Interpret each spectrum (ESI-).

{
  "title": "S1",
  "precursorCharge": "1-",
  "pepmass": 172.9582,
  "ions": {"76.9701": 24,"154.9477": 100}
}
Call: Best ion formula, uncertain: C2H5O5S2-. This scan alone may not settle the call. Estimated probability 0.88. Retention 16.2 min. Energy setting: 77.
Assigned peaks: m/z 154.9477 C2H3O4S2- (H2O lost) | m/z 76.9701 CHO2S- (CH4O3S lost)

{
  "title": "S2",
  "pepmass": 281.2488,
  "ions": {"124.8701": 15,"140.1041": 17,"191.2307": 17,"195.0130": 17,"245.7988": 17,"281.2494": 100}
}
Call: Composition C18H33O2-; not identified further. Retention 16.2 min. Energy setting: 77.

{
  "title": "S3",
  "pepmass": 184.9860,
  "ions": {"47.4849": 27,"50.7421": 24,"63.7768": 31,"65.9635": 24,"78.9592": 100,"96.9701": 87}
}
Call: Tentatively 3-phosphoglyceric acid, O=C(O)C(O)COP(=O)(O)O or a related isomer (C3H7O7P, [M-H]-). Estimated probability 0.52. Retention 16.2 min. Energy setting: 77.
Assigned peaks: m/z 96.9701 H2O4P- (C3H4O3 lost) | m/z 78.9592 O3P-
Possible structures for C3H7O7P [M-H]- (probability): 0.41 3-phosphoglyceric acid, O=C(O)C(O)COP(=O)(O)O | 0.25 2-phosphoglyceric acid, O=C(O)C(CO)OP(=O)(O)O | 0.07 (3-hydroperoxy-2-oxopropyl) dihydrogen phosphate, O=C(COO)COP(=O)(O)O | 0.27 other

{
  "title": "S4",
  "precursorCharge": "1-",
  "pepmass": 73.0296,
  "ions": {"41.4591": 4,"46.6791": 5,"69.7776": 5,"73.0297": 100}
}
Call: Composition C3H5O2-; not identified further. This scan alone may not settle the call. Retention 16.2 min. Energy setting: 77.

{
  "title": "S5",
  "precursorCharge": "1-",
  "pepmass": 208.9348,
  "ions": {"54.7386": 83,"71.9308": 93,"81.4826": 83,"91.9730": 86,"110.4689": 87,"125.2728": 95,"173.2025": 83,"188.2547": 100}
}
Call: Best ion formula, uncertain: C5H3Cl2N2OS-. This scan alone may not settle the call. Much of the strong signal is not assigned to this ion. Retention 16.2 min. Energy setting: 77.

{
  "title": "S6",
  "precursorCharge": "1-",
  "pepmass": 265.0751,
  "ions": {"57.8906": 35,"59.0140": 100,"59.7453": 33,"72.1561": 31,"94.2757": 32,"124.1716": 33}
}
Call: Composition C10H17O6S-; not identified further. This scan alone may not settle the call. Much of the strong signal is not assigned to this ion. Retention 16.2 min. Energy setting: 77.

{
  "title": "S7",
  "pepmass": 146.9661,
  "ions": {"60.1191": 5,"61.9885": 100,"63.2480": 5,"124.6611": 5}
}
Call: Reads as inorganic or metal-containing ion. This scan alone may not settle the call. Estimated probability 0.78. Retention 16.2 min. Energy setting: 77.

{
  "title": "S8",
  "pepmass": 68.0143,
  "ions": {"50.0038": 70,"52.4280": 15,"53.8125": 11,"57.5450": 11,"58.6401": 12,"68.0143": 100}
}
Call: Ion C3H2NO-, likely [M-H]- of C3H3NO; structure open. This scan alone may not settle the call. Estimated probability 0.85. Retention 16.2 min. Energy setting: 77.
Assigned peaks: m/z 68.0143 C3H2NO- (precursor) | m/z 50.0038 C3N- (H2O lost)

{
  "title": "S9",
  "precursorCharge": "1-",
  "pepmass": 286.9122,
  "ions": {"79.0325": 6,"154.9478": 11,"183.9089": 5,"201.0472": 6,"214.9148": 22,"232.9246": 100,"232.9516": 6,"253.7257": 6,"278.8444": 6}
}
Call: Reads as inorganic or metal-containing ion. This scan alone may not settle the call. Estimated probability 0.78. Retention 16.2 min. Energy setting: 77.

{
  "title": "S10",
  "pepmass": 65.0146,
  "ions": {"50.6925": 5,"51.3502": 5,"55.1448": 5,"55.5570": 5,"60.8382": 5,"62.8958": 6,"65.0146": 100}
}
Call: Composition C3HN2-; not identified further. This scan alone may not settle the call. Retention 16.3 min. Energy setting: 77.

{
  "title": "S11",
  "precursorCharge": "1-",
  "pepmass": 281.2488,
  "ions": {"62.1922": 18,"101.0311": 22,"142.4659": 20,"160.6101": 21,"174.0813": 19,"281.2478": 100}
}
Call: Composition C18H33O2-; not identified further. This scan alone may not settle the call. Retention 16.3 min. Energy setting: 77.

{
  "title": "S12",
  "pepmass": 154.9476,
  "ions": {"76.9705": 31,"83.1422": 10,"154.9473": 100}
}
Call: Best ion formula, uncertain: C2H3O4S2-. This scan alone may not settle the call. Estimated probability 0.87. The spectrum may be mixed. Retention 16.3 min. Energy setting: 77.
Assigned peaks: m/z 154.9473 C2H3O4S2- (precursor) | m/z 76.9705 CHO2S- (CH2O2S lost)

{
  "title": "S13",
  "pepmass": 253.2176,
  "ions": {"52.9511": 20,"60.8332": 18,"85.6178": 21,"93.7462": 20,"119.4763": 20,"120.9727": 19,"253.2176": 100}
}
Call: Composition C16H29O2-; not identified further. This scan alone may not settle the call. Much of the strong signal is not assigned to this ion. The spectrum may be mixed. Retention 16.3 min. Energy setting: 77.

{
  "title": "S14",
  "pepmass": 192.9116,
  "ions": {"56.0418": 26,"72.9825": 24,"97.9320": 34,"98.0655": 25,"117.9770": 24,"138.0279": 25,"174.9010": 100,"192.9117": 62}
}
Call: Reads as inorganic or metal-containing ion. This scan alone may not settle the call. Estimated probability 0.78. Retention 16.3 min. Energy setting: 77.

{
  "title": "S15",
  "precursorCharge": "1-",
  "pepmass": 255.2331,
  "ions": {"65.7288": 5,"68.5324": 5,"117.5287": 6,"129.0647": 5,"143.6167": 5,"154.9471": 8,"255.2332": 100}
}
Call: Composition C16H31O2-; not identified further. This scan alone may not settle the call. Retention 16.3 min. Energy setting: 77.

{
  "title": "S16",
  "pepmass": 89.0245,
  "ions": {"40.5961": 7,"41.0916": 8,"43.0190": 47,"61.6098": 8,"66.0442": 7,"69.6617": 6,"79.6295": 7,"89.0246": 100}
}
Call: Composition C3H5O3-; not identified further. This scan alone may not settle the call. Estimated probability 0.98. Retention 16.3 min. Energy setting: 77.
Assigned peaks: m/z 89.0246 C3H5O3- (precursor) | m/z 43.0190 C2H3O- (CH2O2 lost)

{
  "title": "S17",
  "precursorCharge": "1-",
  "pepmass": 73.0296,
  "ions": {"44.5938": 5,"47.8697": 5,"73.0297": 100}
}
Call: Best ion formula, uncertain: C3H5O2-. This scan alone may not settle the call. Retention 16.3 min. Energy setting: 77.

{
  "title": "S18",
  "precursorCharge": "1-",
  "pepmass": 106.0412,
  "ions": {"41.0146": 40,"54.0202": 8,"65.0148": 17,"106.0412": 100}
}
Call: Ion C5H4N3-, likely [M-H]- of C5H5N3; structure open. Estimated probability 0.89. Retention 16.3 min. Energy setting: 77.
Assigned peaks: m/z 106.0412 C5H4N3- (precursor) | m/z 65.0148 C3HN2- (C2H3N lost)

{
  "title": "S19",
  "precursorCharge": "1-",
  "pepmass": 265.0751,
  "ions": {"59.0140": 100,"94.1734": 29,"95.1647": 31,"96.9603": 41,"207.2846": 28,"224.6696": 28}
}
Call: Composition C10H17O6S-; not identified further. This scan alone may not settle the call. Estimated probability 0.91. Retention 16.3 min. Energy setting: 77.
Assigned peaks: m/z 96.9603 HO4S- | m/z 59.0140 C2H3O2-

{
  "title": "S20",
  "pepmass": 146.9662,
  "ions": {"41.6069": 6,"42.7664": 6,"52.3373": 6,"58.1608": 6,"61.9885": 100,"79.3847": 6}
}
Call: Reads as inorganic or metal-containing ion. This scan alone may not settle the call. Estimated probability 0.78. Retention 16.3 min. Energy setting: 77.

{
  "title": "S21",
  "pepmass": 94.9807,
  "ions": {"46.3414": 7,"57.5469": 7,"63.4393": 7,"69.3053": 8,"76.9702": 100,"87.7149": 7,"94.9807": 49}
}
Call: Composition CH3O3S-; not identified further. This scan alone may not settle the call. Estimated probability 0.98. Retention 16.3 min. Energy setting: 77.
Assigned peaks: m/z 94.9807 CH3O3S- (precursor) | m/z 76.9702 CHO2S- (H2O lost)
Possible structures for CH4O3S [M-H]- (probability): 0.26 Methanesulfonic acid, CS(=O)(=O)O | 0.04 C=S(=O)(O)O | 0.70 other

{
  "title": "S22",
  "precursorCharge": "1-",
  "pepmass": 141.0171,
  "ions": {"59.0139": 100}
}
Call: Best ion formula, uncertain: C4H6NaO4-. This ion alone may not settle the call. Estimated probability 0.67. Retention 16.3 min. Energy setting: 77.
Assigned peaks: m/z 59.0139 C2H3O2- (C2H3NaO2 lost)

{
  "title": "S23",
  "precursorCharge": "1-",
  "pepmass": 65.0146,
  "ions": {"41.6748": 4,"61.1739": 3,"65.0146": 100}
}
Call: Composition C3HN2-; not identified further. This scan alone may not settle the call. Retention 16.3 min. Energy setting: 77.

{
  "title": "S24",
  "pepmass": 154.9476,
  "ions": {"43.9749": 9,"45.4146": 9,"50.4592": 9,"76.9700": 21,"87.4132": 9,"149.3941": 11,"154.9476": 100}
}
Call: Composition C2H3O4S2-; not identified further. This scan alone may not settle the call. The spectrum may be mixed. Retention 16.3 min. Energy setting: 77.

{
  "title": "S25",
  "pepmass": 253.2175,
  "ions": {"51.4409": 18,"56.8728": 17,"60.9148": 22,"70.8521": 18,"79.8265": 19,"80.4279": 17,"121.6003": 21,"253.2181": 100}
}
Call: Composition C16H29O2-; not identified further. This scan alone may not settle the call. Much of the strong signal is not assigned to this ion. The spectrum may be mixed. Retention 16.3 min. Energy setting: 77.

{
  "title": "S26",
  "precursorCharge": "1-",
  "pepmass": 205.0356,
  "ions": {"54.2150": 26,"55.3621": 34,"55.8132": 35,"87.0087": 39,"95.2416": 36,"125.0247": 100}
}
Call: Ion C7H9O7-, likely [M-H]- of C7H10O7; structure open. Estimated probability 0.74. Retention 16.3 min. Energy setting: 77.
Assigned peaks: m/z 125.0247 C6H5O3- (CH4O4 lost) | m/z 87.0087 C3H3O3-
Possible structures for C7H10O7 [M-H]- (probability): 0.13 2-methylisocitrate, CC(O)(C(=O)O)C(CC(=O)O)C(=O)O | 0.09 2-methylcitrate, CC(C(=O)O)C(O)(CC(=O)O)C(=O)O | 0.07 Homocitric acid, O=C(O)CCC(O)(CC(=O)O)C(=O)O | 0.71 other

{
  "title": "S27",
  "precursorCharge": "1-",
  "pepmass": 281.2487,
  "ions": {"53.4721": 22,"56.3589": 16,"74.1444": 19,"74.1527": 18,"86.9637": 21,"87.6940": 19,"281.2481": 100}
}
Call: Composition C18H33O2-; not identified further. This scan alone may not settle the call. Much of the strong signal is not assigned to this ion. Retention 16.3 min. Energy setting: 77.

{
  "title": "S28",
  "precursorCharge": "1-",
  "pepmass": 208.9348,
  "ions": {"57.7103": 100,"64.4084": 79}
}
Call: Best ion formula, uncertain: C5H3Cl2N2OS-. This scan alone may not settle the call. Much of the strong signal is not assigned to this ion. Retention 16.3 min. Energy setting: 77.

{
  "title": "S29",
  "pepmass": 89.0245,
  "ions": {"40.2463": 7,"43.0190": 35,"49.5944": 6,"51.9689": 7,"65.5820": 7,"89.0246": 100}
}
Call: Composition C3H5O3-; not identified further. This scan alone may not settle the call. Estimated probability 0.98. Retention 16.3 min. Energy setting: 77.
Assigned peaks: m/z 89.0246 C3H5O3- (precursor) | m/z 43.0190 C2H3O- (CH2O2 lost)

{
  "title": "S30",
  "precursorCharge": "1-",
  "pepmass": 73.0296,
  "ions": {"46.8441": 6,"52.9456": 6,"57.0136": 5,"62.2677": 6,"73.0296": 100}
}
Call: Best ion formula, uncertain: C3H5O2-. This scan alone may not settle the call. Retention 16.3 min. Energy setting: 77.

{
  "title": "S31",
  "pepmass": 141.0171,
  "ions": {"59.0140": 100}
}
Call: Best ion formula, uncertain: C4H6NaO4-. This ion alone may not settle the call. Estimated probability 0.79. Retention 16.3 min. Energy setting: 77.
Assigned peaks: m/z 59.0140 C2H3O2- (C2H3NaO2 lost)

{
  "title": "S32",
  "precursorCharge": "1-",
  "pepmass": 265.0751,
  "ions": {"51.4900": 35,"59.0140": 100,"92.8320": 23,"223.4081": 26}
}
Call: Best ion formula, uncertain: C10H17O6S-. This scan alone may not settle the call. Estimated probability 0.84. Retention 16.3 min. Energy setting: 77.
Assigned peaks: m/z 59.0140 C2H3O2-

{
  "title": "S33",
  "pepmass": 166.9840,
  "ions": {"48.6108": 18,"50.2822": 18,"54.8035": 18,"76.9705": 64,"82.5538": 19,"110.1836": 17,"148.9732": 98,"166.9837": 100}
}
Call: Reads as inorganic or metal-containing ion. Estimated probability 0.80. Retention 16.4 min. Energy setting: 77.

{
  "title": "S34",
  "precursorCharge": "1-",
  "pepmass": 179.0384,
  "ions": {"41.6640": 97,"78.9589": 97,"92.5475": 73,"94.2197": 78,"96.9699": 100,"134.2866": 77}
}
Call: Best ion formula, uncertain: C6H11O4S-. This scan alone may not settle the call. Much of the strong signal is not assigned to this ion. Retention 16.4 min. Energy setting: 77.

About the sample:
Mass spectrometer: Thermo Orbitrap Exploris 240
Preparation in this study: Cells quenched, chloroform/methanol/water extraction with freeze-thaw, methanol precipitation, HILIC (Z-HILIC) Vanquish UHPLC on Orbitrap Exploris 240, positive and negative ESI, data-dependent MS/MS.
Run type: pooled QC
This injection: material: Bacterial cells
Dataset: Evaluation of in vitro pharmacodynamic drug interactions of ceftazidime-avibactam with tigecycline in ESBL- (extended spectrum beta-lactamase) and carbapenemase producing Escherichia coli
